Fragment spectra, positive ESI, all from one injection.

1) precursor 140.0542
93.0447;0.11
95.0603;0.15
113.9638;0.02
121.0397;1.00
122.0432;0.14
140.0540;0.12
No confident match or formula. It comes off at 0.4 min.

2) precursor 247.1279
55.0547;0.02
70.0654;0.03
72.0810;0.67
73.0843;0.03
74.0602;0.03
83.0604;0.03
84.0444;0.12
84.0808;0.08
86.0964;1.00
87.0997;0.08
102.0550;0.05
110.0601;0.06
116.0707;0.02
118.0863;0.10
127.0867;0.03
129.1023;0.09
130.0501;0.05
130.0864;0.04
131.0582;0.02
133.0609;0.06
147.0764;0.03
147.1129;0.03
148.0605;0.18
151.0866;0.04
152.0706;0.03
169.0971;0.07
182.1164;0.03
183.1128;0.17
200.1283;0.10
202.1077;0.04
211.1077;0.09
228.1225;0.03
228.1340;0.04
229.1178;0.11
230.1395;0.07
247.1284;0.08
Likely formula C10H18N2O5 ([M+H]+, ion C10H19N2O5+). It comes off at 0.4 min.
Structure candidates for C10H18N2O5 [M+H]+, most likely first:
Ile-Asp, CCC(C)C(N)C(=O)NC(CC(=O)O)C(=O)O 0.13
Leu-Asp, CC(C)CC(N)C(=O)NC(CC(=O)O)C(=O)O 0.11
Asp-Ile, CCC(C)C(NC(=O)C(N)CC(=O)O)C(=O)O 0.07
something else 0.69

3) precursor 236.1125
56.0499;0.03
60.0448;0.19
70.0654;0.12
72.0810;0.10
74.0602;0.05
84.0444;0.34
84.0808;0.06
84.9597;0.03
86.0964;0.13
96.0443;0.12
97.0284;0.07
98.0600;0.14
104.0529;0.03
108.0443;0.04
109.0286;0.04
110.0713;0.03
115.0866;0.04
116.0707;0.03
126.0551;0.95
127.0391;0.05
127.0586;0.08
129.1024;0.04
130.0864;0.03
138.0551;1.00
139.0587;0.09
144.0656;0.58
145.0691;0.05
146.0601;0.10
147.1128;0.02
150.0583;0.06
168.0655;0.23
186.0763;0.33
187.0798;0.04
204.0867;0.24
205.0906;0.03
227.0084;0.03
Likely Methyl 2-acetamido-2-deoxy-glucopyranoside, COC1OC(CO)C(O)C(O)C1NC(C)=O or a close isomer (C9H17NO6, [M+H]+). It comes off at 0.4 min.
Structure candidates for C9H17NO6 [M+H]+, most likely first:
Methyl 2-acetamido-2-deoxy-glucopyranoside, COC1OC(CO)C(O)C(O)C1NC(C)=O 0.29
COC1OC(CO)C(O)C(NC(C)=O)C1O 0.04
COC1OC(C(O)CO)C(O)C1NC(C)=O 0.03
something else 0.64

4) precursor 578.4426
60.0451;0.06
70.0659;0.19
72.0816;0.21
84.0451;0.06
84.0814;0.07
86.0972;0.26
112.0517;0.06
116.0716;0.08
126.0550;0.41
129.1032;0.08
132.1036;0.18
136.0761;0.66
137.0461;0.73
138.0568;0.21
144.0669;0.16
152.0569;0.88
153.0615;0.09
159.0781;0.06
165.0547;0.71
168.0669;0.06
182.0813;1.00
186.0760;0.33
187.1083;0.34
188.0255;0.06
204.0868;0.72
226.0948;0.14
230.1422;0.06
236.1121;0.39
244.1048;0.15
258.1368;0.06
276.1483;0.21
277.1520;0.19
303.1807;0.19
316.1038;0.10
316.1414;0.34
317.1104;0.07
By mass alone: 86.0972 C5H12N+, 72.0816 C4H10N+, 70.0659 C4H8N+. Possible markers: 86.0972 (leucine or isoleucine immonium), 70.0659 (proline immonium). It comes off at 0.4 min.

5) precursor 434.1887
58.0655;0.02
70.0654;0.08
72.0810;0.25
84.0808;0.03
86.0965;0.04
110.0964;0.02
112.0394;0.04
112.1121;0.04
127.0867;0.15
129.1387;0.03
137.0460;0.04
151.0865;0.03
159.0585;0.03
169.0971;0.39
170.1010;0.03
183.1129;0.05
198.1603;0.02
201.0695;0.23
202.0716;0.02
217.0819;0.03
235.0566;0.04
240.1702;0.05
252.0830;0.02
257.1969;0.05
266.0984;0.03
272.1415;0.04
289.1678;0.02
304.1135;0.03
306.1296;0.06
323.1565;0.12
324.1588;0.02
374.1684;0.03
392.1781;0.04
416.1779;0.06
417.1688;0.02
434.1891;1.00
Likely formula C17H31N5O4S2 ([M+H]+, ion C17H32N5O4S2+). It comes off at 0.5 min.

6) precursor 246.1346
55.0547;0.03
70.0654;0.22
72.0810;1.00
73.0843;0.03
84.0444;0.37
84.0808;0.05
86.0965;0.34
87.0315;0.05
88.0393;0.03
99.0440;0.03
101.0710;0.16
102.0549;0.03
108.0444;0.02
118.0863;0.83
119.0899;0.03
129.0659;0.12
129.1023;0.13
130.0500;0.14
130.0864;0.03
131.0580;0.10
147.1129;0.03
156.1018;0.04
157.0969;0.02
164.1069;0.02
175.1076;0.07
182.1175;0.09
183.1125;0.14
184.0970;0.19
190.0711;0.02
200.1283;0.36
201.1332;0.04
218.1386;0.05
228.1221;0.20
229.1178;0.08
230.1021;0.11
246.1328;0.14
Assigned ions: 118.0863 C5H12NO2+, 84.0444 C4H6NO+, 72.0810 C4H10N+. Likely formula C11H19NO5 ([M+H]+, ion C11H20NO5+). Class: Carboxylic acids and derivatives. It comes off at 0.5 min.

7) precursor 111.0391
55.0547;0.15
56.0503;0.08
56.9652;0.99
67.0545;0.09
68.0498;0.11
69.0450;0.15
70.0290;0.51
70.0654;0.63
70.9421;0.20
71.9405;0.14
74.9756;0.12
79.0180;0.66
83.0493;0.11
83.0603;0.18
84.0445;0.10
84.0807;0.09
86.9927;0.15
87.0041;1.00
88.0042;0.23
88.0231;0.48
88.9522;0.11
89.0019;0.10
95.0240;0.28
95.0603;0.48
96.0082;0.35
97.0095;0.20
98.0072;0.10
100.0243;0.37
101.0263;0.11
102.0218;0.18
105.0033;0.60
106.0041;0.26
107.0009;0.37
No annotation. It comes off at 0.5 min.

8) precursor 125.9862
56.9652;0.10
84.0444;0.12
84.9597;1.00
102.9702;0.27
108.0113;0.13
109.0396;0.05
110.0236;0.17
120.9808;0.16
Probably not a sample metabolite as such: calcium adduct ion, CaC3H4NO2+. It comes off at 0.5 min.

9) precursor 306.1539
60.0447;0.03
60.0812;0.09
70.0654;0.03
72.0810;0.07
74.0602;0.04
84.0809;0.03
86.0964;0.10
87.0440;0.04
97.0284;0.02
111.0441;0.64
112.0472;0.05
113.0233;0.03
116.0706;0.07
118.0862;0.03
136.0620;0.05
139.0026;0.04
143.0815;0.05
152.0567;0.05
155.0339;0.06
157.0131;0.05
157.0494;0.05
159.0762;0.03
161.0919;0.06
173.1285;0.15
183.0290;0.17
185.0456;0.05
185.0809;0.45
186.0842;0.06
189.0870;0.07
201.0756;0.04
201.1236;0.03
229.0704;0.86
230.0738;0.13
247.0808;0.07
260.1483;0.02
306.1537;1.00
By mass alone: 116.0706 C5H10NO2+, 86.0964 C5H12N+, 60.0812 C3H10N+. It comes off at 0.5 min.

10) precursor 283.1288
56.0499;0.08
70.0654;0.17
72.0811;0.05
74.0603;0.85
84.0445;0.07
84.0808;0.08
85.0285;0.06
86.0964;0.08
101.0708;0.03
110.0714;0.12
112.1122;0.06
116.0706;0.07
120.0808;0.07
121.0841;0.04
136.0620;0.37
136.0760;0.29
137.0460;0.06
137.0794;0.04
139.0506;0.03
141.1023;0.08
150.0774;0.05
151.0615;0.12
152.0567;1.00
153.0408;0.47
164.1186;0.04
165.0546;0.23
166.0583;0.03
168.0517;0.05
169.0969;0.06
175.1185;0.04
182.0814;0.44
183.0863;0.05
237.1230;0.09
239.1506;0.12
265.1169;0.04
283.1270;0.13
By mass alone: 74.0603 C3H8NO+, 70.0654 C4H8N+, 56.0499 C3H6N+. Possible markers: 70.0654 (proline immonium). It comes off at 0.5 min.

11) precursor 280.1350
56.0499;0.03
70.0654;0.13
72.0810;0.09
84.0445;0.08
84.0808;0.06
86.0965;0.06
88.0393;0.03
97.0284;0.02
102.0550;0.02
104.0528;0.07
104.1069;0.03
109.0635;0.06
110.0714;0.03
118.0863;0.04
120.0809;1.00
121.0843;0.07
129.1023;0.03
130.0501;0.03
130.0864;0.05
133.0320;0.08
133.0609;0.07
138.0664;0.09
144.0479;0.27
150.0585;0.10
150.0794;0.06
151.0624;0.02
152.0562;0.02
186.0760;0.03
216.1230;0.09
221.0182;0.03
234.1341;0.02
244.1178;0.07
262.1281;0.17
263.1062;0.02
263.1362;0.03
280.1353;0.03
Tentative formulas, best first: C15H22NO2S+ (score 0.11, explains 70%). By mass alone: 120.0809 C8H10N+, 72.0810 C4H10N+, 70.0654 C4H8N+. Possible markers: 120.0809 (phenylalanine immonium). It comes off at 0.5 min.

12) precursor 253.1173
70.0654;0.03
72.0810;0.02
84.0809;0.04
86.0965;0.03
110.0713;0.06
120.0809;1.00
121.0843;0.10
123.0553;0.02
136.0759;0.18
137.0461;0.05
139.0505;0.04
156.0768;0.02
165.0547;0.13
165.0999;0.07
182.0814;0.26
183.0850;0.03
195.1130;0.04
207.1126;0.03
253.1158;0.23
Peaks explained: 182.0814 C9H12NO3+, 120.0809 C8H10N+. [M+H]+ of C12H16N2O4; a weak lead is H-Phe-Ser-OH, NC(Cc1ccccc1)C(=O)NC(CO)C(=O)O or something close to it. It comes off at 0.6 min.
Structure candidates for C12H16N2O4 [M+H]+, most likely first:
H-Phe-Ser-OH, NC(Cc1ccccc1)C(=O)NC(CO)C(=O)O 0.40
CC(N)C(=O)NC(Cc1ccc(O)cc1)C(=O)O 0.07
something else 0.53

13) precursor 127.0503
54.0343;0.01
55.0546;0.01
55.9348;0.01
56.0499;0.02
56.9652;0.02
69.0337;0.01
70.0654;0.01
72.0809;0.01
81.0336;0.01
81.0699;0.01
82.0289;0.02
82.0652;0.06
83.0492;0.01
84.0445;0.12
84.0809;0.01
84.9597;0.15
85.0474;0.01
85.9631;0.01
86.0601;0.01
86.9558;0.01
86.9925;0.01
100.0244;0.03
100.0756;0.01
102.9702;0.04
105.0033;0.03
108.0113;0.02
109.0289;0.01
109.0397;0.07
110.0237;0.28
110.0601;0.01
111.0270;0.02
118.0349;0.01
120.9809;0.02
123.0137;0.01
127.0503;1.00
[M+H]+ of C5H6N2O2, probably Thymine, Cc1cnc(O)nc1O. It comes off at 0.6 min.
Structure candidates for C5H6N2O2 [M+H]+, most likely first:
Thymine, Cc1cnc(O)nc1O 0.87
something else 0.13

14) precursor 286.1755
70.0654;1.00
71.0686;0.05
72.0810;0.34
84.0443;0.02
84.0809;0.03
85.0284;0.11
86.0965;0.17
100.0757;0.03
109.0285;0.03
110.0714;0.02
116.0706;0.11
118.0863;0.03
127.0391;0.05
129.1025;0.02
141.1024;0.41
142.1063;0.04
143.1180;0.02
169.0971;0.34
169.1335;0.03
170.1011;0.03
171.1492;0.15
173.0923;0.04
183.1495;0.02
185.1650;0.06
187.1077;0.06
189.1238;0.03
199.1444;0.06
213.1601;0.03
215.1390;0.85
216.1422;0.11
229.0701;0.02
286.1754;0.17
Assigned ions: 215.1390 C10H19N2O3+, 70.0654 C4H8N+. [M+H]+ of C13H23N3O4; a weak lead is Ala-Pro-Val, CC(N)C(=O)N1CCCC1C(=O)NC(C(=O)O)C(C)C or something close to it. It comes off at 0.6 min.
Structure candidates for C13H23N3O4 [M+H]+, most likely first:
Ala-Pro-Val, CC(N)C(=O)N1CCCC1C(=O)NC(C(=O)O)C(C)C 0.62
something else 0.38

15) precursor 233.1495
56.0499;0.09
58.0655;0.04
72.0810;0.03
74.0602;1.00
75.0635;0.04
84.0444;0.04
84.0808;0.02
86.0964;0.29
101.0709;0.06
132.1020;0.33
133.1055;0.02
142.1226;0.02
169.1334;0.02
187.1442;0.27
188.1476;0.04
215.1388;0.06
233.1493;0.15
Likely formula C10H20N2O4 ([M+H]+, ion C10H21N2O4+). It comes off at 0.6 min.
Structure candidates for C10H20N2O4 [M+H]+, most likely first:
Threonylleucine, CC(C)CC(NC(=O)C(N)C(C)O)C(=O)O 0.30
Thr-Ile, CCC(C)C(NC(=O)C(N)C(C)O)C(=O)O 0.10
something else 0.60

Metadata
Species: Mus musculus
Acquired on: Q-Exactive
Preparation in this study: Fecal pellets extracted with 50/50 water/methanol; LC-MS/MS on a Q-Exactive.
Material: feces
Latitude and longitude as deposited: 32.84 N, 117.26 W
Genotype: LDLR knockout
Cage: 4
Time: collection 12
Medium: high-fat diet
Setting: On counter
Extract: 50/50 water/methanol
Dose: 8 weeks
Treatment: room air control
Dataset: Mouse Fecal Metabolites
